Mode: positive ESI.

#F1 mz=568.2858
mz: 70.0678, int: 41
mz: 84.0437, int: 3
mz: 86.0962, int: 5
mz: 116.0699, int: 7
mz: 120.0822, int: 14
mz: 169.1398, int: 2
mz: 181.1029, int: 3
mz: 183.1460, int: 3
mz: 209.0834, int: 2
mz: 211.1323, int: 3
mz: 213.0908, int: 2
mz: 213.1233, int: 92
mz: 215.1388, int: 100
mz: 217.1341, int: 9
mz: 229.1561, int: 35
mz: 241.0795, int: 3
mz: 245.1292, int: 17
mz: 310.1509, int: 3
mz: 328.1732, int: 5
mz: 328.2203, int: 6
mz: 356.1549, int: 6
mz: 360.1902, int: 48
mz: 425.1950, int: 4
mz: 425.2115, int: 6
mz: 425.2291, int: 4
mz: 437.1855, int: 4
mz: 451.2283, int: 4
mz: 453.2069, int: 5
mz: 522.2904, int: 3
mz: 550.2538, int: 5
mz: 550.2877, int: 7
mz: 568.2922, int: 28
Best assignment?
By mass alone: 116.0699 C5H10NO2+, 86.0962 C5H12N+. No formula scored well. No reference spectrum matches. Observed at 760 s.

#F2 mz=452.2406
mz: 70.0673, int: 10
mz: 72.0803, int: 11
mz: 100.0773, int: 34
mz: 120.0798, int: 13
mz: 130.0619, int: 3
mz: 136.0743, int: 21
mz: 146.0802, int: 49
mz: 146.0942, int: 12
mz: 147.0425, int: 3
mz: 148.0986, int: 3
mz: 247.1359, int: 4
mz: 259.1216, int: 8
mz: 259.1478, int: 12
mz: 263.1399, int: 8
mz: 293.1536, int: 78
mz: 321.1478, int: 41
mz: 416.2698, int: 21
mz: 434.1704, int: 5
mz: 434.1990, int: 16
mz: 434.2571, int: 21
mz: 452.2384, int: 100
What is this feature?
By mass alone: 146.0802 C6H12NO3+, 72.0803 C4H10N+. No formula scored well. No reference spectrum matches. Observed at 753 s.

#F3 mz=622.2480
mz: 70.0673, int: 1
mz: 138.0506, int: 1
mz: 171.0774, int: 1
mz: 188.0665, int: 2 <C6H10N3O4+>
mz: 199.0737, int: 1 <C11H12NaO2+>
mz: 217.0981, int: 1
mz: 233.1066, int: 1
mz: 234.1206, int: 1
mz: 235.1048, int: 7
mz: 243.0956, int: 2 <C8H16N2NaO5+>
mz: 245.1102, int: 1
mz: 249.0897, int: 1
mz: 263.0667, int: 1
mz: 263.1352, int: 8
mz: 267.1268, int: 1
mz: 285.1234, int: 2
mz: 342.1481, int: 1
mz: 342.1702, int: 1
mz: 360.1169, int: 1
mz: 360.1705, int: 1
mz: 378.1101, int: 2 <C20H16N3O5+>
mz: 378.1256, int: 3
mz: 380.9593, int: 1
mz: 382.1703, int: 23
mz: 414.1182, int: 1
mz: 475.1775, int: 17
mz: 479.1784, int: 1
mz: 525.1648, int: 1
mz: 576.2055, int: 1
mz: 594.2360, int: 1
mz: 604.2176, int: 1
mz: 622.2490, int: 100 <C29H37N5NaO9+ precursor>
Which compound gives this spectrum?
Likely formula C29H37N5O9 ([M+Na]+, ion C29H37N5NaO9+). Another ion of the same compound would help confirm this. (p = 0.72). Observed at 760 s.

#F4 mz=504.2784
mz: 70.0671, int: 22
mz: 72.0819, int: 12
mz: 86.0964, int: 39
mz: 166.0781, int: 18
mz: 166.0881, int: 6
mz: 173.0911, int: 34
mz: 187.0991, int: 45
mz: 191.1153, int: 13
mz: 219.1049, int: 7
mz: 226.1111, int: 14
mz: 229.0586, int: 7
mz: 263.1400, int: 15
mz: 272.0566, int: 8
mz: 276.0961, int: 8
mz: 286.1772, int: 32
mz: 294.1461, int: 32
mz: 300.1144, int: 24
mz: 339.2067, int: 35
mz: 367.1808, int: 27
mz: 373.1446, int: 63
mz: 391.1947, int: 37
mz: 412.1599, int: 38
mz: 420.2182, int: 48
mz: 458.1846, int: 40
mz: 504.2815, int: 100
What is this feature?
By mass alone: 86.0964 C5H12N+, 72.0819 C4H10N+. Commonly read as 86.0964 (leucine or isoleucine immonium), though other structures fit. No formula scored well. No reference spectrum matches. Observed at 754 s.

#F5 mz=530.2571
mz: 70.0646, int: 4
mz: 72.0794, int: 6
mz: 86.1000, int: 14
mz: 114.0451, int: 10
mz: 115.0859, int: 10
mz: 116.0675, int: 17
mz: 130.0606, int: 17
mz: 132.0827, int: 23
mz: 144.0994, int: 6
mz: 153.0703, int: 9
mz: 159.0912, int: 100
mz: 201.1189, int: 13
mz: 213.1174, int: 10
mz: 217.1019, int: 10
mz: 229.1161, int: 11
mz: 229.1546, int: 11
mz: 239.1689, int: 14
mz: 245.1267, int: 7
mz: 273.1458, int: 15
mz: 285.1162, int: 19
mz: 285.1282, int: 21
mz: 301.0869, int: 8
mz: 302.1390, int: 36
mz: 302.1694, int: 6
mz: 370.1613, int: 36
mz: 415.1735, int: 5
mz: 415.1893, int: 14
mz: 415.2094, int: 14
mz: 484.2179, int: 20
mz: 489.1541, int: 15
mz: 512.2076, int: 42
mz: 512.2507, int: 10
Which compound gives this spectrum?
Losses from the precursor: C2H6O to 484.2179. By mass alone: 159.0912 C10H11N2+, 115.0859 C5H11N2O+. Commonly read as 159.0912 (tryptophan immonium), though other structures fit. No formula scored well. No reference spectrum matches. Observed at 753 s.

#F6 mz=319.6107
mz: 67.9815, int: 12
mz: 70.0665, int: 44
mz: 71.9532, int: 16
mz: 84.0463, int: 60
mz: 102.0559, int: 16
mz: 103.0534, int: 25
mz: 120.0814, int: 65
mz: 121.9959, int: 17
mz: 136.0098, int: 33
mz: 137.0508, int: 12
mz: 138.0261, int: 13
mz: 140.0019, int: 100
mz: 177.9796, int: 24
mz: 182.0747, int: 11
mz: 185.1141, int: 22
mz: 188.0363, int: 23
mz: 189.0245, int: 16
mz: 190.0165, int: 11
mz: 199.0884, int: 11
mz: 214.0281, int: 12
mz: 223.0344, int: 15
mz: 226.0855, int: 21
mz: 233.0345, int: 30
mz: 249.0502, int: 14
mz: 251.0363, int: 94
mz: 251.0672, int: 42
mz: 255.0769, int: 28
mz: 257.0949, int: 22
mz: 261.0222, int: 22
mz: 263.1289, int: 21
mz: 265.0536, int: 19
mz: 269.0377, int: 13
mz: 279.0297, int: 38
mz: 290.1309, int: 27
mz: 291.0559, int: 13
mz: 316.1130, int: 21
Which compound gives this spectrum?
By mass alone: 102.0559 C4H8NO2+. No formula scored well. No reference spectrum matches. Observed at 757 s.

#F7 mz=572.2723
mz: 70.0669, int: 9
mz: 86.1022, int: 17
mz: 97.0304, int: 5
mz: 151.0699, int: 11
mz: 163.0766, int: 16 <C10H11O2+>
mz: 167.0695, int: 100 <C9H11O3+>
mz: 176.0725, int: 11
mz: 177.0595, int: 12
mz: 178.0807, int: 5
mz: 181.0756, int: 11
mz: 181.0910, int: 27
mz: 187.0777, int: 8
mz: 193.0860, int: 42 <C11H13O3+>
mz: 201.0825, int: 5
mz: 213.1252, int: 32
mz: 215.1507, int: 11
mz: 229.1482, int: 6
mz: 231.0846, int: 6
mz: 233.1056, int: 14 <C13H15NO3+•>
mz: 233.1120, int: 6
mz: 233.1260, int: 8
mz: 247.1382, int: 9
mz: 265.1135, int: 9
mz: 310.0950, int: 10
mz: 355.1563, int: 14
mz: 362.0915, int: 14
mz: 387.1886, int: 52
mz: 390.1458, int: 14
mz: 405.1971, int: 92 <C15H33O12+ (C12H9N lost)>
mz: 410.1252, int: 7
mz: 423.1999, int: 49 <C22H31O8+ (C5H11NO4 lost)>
mz: 445.1650, int: 8
mz: 554.1961, int: 24
mz: 554.2341, int: 34 <C27H38O12+•>
mz: 554.3395, int: 22
mz: 554.3511, int: 13
Best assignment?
Ion formula probably C27H42NO12+. This spectrum alone may not be enough to confirm it. (p = 0.59). Observed at 755 s.

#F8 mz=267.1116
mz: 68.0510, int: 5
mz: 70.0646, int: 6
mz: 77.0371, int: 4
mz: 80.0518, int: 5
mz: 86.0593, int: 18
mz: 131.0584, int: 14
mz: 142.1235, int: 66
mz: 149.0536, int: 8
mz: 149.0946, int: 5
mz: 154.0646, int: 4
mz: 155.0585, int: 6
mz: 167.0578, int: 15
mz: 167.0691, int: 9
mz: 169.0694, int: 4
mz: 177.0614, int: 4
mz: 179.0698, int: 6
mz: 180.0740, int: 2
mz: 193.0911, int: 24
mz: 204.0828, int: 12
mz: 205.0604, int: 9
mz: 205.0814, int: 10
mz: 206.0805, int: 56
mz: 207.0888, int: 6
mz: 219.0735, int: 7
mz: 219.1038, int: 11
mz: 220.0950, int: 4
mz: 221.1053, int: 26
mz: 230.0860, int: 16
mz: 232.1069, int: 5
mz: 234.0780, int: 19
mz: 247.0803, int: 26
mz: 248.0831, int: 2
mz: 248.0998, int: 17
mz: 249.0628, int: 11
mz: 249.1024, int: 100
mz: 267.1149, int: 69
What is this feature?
Likely formula C16H14N2O2 ([M+H]+, ion C16H15N2O2+). Observed at 755 s.

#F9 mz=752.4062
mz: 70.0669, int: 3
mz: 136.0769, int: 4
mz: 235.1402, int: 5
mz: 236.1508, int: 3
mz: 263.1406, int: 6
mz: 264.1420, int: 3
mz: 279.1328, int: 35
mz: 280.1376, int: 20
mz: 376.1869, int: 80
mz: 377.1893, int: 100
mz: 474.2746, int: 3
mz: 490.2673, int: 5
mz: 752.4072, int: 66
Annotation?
Likely formula C39H54N6O9 ([M+H]+, ion C39H55N6O9+). What was isolated is the M+1 isotope of that ion. (p = 0.82). Observed at 759 s.

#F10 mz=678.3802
mz: 70.0649, int: 6 <C4H8N+>
mz: 86.0972, int: 7 <C5H12N+>
mz: 130.0502, int: 3
mz: 136.0793, int: 2
mz: 147.0775, int: 11 <C5H11N2O3+>
mz: 199.1825, int: 4
mz: 209.0890, int: 3
mz: 213.1175, int: 3
mz: 226.1173, int: 2
mz: 227.0976, int: 6 <C5H15N4O6+>
mz: 227.1772, int: 6 <C12H23N2O2+>
mz: 239.1056, int: 4
mz: 244.1277, int: 86
mz: 245.0953, int: 2
mz: 284.2037, int: 3
mz: 296.1364, int: 3
mz: 322.1742, int: 3
mz: 323.1634, int: 5
mz: 355.2653, int: 3
mz: 376.1820, int: 6 <C14H26N5O7+>
mz: 407.2588, int: 9
mz: 433.2182, int: 5
mz: 440.2713, int: 3
mz: 440.3107, int: 3
mz: 452.2133, int: 16
mz: 504.2776, int: 4
mz: 575.3328, int: 3
mz: 603.3492, int: 5 <C30H47N6O7+ (C2H5NO2 lost)>
mz: 624.3091, int: 3
mz: 632.2725, int: 8
mz: 660.2736, int: 5
mz: 660.3806, int: 10
mz: 661.3256, int: 2
mz: 678.3841, int: 100 <C32H52N7O9+ precursor>
Identity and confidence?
Likely formula C32H51N7O9 ([M+H]+, ion C32H52N7O9+). Likely class: Polypeptides. A better scan would help confirm this. (p = 0.91). Observed at 753 s.

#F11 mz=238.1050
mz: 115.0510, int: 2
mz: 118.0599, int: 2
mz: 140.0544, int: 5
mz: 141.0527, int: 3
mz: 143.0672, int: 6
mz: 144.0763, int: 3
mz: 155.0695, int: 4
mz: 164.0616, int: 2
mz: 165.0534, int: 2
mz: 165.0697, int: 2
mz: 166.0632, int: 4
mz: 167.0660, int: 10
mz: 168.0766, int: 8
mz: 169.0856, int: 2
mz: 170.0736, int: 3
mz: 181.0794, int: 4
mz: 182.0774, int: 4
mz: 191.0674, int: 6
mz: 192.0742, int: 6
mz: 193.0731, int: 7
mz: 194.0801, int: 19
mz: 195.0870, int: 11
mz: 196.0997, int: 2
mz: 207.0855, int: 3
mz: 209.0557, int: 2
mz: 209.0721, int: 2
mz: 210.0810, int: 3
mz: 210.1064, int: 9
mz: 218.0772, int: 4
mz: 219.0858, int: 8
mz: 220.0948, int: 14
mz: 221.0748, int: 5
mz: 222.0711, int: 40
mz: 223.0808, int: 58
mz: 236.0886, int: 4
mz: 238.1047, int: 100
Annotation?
Composition C15H13N2O+; not identified further. What was isolated is the M+1 isotope of that ion. Observed at 760 s.

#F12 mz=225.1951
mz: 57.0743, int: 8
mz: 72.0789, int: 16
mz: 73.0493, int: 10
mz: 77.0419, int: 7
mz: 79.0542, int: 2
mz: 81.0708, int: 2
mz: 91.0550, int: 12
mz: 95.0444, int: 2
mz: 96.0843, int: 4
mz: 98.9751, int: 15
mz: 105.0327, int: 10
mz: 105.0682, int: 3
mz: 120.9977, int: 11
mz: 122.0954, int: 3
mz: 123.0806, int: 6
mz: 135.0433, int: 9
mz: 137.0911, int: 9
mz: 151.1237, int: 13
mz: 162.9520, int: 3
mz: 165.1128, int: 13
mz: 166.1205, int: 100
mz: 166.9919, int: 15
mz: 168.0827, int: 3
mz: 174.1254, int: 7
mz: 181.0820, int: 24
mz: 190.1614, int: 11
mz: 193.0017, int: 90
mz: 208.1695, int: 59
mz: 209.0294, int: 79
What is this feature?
Losses from the precursor: NH3 to 208.1695. By mass alone: 151.1237 C9H15N2+. No formula scored well. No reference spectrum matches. Observed at 752 s.

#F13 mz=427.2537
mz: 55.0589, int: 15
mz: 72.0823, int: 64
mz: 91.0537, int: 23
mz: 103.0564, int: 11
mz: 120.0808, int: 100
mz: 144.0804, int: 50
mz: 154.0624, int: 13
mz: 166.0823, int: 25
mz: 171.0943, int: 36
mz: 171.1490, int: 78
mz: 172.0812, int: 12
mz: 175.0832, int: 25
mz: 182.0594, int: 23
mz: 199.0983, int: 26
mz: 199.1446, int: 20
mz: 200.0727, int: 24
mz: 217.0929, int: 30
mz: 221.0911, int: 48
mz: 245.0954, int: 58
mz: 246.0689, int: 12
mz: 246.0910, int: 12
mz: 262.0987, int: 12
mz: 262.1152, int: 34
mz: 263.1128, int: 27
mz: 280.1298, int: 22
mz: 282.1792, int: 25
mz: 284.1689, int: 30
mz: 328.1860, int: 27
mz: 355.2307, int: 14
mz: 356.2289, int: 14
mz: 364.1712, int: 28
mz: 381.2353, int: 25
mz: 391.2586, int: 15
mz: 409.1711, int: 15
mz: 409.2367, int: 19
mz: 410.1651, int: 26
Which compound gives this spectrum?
By mass alone: 144.0804 C10H10N+, 120.0808 C8H10N+. Commonly read as 120.0808 (phenylalanine immonium), though other structures fit. No formula scored well. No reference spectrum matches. Observed at 760 s.

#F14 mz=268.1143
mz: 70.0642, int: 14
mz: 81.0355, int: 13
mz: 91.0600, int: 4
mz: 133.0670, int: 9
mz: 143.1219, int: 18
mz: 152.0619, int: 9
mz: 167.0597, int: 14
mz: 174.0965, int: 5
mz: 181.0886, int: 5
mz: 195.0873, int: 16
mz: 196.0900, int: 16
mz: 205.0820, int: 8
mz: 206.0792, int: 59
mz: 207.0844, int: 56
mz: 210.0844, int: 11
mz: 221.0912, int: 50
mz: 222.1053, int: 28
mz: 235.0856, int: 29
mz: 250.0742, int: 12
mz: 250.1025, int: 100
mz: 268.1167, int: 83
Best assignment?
Ion formula probably C16H15N2O2+. What was isolated is the M+1 isotope of that ion. Observed at 753 s.

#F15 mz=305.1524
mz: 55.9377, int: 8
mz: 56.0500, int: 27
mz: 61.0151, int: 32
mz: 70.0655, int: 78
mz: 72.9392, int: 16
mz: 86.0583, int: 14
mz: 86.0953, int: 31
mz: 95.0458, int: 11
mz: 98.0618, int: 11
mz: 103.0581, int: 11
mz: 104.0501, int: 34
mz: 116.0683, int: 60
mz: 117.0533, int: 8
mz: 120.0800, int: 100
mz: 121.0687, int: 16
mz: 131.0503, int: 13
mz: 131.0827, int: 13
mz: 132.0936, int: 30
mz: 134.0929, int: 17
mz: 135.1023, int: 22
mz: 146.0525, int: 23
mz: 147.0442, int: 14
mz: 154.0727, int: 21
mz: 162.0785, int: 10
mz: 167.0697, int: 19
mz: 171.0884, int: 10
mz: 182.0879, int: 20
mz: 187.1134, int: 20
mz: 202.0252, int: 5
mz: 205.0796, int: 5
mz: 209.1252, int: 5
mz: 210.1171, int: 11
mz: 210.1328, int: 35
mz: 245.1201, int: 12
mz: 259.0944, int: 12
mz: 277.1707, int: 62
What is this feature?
By mass alone: 135.1023 C6H15O3+, 104.0501 C7H6N+, 86.0953 C5H12N+, 70.0655 C4H8N+, 56.0500 C3H6N+. Commonly read as 86.0953 (leucine or isoleucine immonium), 70.0655 (proline immonium), though other structures fit. No formula scored well. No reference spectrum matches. Observed at 753 s.

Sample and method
Source given for the study: vinegar
Mass spectrometer: Agilent 5977B,  TripleTOF5600
This injection: material: commercial vinegar
Dataset: Comprehensive Metabolomic Comparison of Five Cereal Vinegars Using Non-Targeted and Chemical Isotope Labeling LC-MS Analysis
Repository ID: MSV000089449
